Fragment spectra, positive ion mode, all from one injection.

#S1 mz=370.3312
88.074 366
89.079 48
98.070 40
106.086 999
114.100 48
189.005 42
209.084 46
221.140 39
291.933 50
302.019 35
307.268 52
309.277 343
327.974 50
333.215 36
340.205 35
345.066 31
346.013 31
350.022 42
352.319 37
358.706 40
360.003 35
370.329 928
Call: The ion is C22H44NO3+. A better scan would help confirm this. It comes off at 397 s.
Annotated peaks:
370.329: C22H44NO3+ (precursor)
309.277: C20H37O2+ loss of C2H7NO
106.086: C4H12NO2+

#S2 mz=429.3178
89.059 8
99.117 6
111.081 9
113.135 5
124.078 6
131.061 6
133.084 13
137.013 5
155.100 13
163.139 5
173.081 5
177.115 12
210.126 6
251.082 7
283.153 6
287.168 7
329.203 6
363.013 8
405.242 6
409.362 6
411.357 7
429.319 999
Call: Best ion formula, uncertain: C22H46NaO6+. A better scan would help confirm this. It comes off at 389 s.

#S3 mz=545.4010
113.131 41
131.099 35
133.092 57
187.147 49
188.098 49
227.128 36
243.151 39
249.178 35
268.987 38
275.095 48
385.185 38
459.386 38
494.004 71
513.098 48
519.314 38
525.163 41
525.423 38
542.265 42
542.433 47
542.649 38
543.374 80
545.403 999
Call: Best ion formula, uncertain: C28H58NaO8+. A better scan would help confirm this. It comes off at 401 s.

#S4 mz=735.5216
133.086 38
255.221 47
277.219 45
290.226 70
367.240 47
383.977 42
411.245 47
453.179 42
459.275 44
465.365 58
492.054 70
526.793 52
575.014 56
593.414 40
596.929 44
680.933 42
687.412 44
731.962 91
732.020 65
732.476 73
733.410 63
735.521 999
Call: Best ion formula, uncertain: C37H76NaO12+. Another ion of the same compound would help confirm this. It comes off at 407 s.

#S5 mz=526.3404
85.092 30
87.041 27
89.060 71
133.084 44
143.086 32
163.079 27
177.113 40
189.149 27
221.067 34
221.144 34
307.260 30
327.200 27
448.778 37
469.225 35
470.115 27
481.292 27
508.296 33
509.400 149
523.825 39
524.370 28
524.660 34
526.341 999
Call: Fragments with one fitting formula: 143.086 C11H11+, 89.060 C4H9O2+. Possible markers: 89.060 (polyethylene glycol unit). It comes off at 405 s.

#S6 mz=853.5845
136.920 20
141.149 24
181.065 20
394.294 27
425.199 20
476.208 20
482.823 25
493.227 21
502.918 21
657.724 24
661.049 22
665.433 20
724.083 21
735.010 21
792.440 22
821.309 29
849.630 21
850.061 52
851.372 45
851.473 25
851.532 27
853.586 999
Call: Best ion formula, uncertain: C42H86NaO15+. Another ion of the same compound would help confirm this. It comes off at 409 s.

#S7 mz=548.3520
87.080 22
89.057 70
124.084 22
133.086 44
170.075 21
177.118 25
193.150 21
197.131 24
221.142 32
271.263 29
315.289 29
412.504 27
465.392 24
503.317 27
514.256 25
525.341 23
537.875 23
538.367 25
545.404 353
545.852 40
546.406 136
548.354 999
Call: Fragments with one fitting formula: 133.086 C6H13O3+, 87.080 C5H11O+. It comes off at 404 s.

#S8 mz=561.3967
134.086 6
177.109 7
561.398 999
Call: Best ion formula, uncertain: C28H58NaO9+. A better scan would help confirm this. It comes off at 386 s.

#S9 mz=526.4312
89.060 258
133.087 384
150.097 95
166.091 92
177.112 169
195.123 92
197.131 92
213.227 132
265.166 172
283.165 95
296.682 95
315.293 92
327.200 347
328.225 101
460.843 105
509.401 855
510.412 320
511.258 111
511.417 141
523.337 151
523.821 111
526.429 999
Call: The ion is C27H60NO8+. A better scan would help confirm this. It comes off at 400 s.

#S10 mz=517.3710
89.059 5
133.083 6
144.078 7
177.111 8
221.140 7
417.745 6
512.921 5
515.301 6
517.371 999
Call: [M+Na]+ of C26H54O8; a weak lead is Dodecylheptaglycol, CCCCCCCCCCCCOCCOCCOCCOCCOCCOCCOCCO or something close to it. It comes off at 386 s.

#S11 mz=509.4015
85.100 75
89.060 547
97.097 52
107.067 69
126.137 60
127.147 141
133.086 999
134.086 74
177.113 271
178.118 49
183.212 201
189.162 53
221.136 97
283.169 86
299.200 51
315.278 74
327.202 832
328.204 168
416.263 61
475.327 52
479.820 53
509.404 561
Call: Fragments with one fitting formula: 133.086 C6H13O3+, 127.147 C9H19+, 89.060 C4H9O2+. Possible markers: 133.086 (polyethylene glycol unit), 89.060 (polyethylene glycol unit). It comes off at 400 s.

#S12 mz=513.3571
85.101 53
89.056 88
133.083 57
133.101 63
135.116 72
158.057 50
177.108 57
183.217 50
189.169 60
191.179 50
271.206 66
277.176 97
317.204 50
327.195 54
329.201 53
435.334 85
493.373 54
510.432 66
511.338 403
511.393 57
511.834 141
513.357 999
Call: Best ion formula, uncertain: C32H49O5+. It comes off at 399 s.

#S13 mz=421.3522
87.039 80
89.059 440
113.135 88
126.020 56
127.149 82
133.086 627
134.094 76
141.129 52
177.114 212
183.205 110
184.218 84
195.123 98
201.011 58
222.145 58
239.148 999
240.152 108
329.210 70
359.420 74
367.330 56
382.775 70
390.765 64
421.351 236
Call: Ion C23H49O6+, likely [M+H]+ of C23H48O6; structure open. A better scan would help confirm this. It comes off at 397 s.
Annotated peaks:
421.351: C23H49O6+ (precursor)
239.148: C10H23O6+
195.123: C8H19O5+
127.149: C9H19+
Possible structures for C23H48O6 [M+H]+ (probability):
2-[2-[2-[2-(2-tridecoxyethoxy)ethoxy]ethoxy]ethoxy]ethanol, CCCCCCCCCCCCCOCCOCCOCCOCCOCCO, p=34%
CCCCCCCOCCOCCOCCOCCOCCOCCCCCC, p=3%
CCCCCCCCOCCOCCOCCOCCOCCOCCCCC, p=3%
CCCCCCCCC(CCCC)OCCOCCOCCOCCOCCO, p=3%
something else, p=57%

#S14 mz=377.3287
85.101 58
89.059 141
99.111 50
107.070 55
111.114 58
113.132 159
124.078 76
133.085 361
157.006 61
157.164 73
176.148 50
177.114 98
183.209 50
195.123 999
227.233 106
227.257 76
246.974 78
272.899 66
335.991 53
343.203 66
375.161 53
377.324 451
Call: Fragments with one fitting formula: 113.132 C8H17+, 107.070 C4H11O3+, 85.101 C6H13+. It comes off at 396 s.

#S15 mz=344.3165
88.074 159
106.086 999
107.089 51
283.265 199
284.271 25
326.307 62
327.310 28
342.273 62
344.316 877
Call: The ion is C20H42NO3+. A better scan would help confirm this. It comes off at 388 s.
Annotated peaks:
344.316: C20H42NO3+ (precursor)
106.086: C4H12NO2+
Possible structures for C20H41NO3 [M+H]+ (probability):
N,N-bis(2-hydroxyethyl)hexadecanamide, CCCCCCCCCCCCCCCC(=O)N(CCO)CCO, p=18%
something else, p=82%

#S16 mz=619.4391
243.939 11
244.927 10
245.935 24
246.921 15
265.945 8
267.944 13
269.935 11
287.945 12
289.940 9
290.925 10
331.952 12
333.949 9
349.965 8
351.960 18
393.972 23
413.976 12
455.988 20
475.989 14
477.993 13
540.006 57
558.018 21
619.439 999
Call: Best ion formula, uncertain: C31H64NaO10+. Another ion of the same compound would help confirm this. It comes off at 391 s.

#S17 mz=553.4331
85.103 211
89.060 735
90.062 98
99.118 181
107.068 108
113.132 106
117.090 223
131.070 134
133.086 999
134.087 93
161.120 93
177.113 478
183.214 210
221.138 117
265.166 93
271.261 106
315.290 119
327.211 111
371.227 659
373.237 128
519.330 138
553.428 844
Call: Best ion formula, uncertain: C29H61O9+. A better scan would help confirm this. It comes off at 394 s.
Annotated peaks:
553.428: C29H61O9+ (precursor)
371.227: C16H35O9+
315.290: C19H39O3+
221.138: C10H21O5+
133.086: C6H13O3+
131.070: C6H11O3+
117.090: C6H13O2+
113.132: C8H17+
89.060: C4H9O2+

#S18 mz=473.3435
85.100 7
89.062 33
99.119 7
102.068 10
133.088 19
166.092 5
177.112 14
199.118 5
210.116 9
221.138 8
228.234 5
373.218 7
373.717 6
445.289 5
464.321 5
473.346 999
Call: Best ion formula, uncertain: C24H50NaO7+. A better scan would help confirm this. It comes off at 386 s.

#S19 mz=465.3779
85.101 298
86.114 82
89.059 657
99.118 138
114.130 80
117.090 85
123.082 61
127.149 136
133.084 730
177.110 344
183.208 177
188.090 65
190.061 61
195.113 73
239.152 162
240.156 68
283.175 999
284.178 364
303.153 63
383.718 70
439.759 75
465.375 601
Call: Best ion formula, uncertain: C25H53O7+. A better scan would help confirm this. It comes off at 395 s.

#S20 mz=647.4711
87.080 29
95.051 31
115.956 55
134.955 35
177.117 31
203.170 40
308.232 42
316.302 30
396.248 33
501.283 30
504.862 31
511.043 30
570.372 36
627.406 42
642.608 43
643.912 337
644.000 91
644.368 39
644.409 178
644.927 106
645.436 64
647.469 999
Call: Unknown. It comes off at 409 s.

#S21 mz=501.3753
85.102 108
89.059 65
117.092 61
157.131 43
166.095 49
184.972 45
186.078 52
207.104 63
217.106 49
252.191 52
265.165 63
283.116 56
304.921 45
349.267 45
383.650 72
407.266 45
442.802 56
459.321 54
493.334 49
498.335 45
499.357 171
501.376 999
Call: Best ion formula, uncertain: C26H54NaO7+. A better scan would help confirm this. It comes off at 402 s.

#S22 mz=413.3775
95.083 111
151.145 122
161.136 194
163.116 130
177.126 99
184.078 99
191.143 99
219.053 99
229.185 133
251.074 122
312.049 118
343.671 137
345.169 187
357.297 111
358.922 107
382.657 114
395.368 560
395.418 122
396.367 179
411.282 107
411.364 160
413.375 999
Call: Best ion formula, uncertain: C29H49O+. It comes off at 401 s.
